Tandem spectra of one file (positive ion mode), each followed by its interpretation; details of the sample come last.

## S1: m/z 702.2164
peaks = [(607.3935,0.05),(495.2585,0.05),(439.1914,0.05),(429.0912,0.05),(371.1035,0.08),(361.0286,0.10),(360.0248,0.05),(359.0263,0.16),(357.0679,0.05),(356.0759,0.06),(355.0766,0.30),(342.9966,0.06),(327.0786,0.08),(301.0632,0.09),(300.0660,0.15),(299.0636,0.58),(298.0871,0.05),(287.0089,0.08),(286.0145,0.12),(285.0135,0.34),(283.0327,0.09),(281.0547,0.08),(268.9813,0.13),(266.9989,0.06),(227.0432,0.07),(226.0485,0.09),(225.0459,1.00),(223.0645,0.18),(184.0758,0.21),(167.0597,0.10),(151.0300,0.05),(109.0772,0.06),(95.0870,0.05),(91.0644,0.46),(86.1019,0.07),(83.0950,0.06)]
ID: Reads as siloxane background ion. Retention time: 306 s.

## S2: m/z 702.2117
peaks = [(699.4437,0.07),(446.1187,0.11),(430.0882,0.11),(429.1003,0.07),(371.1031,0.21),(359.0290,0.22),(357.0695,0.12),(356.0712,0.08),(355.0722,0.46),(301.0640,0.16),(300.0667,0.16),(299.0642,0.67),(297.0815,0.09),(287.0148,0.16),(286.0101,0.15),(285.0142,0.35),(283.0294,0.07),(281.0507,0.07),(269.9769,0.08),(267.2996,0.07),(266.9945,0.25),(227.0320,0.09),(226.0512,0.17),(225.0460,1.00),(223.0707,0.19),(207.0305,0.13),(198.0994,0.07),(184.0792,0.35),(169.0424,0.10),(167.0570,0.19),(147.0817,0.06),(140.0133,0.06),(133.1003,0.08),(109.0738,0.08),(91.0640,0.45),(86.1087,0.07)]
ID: Reads as siloxane background ion. Retention time: 307 s.

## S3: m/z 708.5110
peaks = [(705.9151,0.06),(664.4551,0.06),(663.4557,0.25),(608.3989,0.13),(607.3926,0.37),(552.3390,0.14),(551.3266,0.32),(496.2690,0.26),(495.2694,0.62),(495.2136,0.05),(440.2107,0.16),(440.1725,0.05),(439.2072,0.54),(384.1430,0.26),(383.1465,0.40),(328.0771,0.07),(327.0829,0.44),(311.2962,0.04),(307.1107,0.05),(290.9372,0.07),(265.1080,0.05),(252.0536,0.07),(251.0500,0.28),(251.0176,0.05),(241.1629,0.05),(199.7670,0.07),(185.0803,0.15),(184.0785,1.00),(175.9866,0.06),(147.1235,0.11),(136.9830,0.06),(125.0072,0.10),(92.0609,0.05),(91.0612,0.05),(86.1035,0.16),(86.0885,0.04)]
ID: Precursor loses C2H7N to 663.4557. Formula: undetermined. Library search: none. Retention time: 273 s.

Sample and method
Instrument: impact
Run details: method: LC-MS C18 positive ESI, maXis Impact; run type: blank
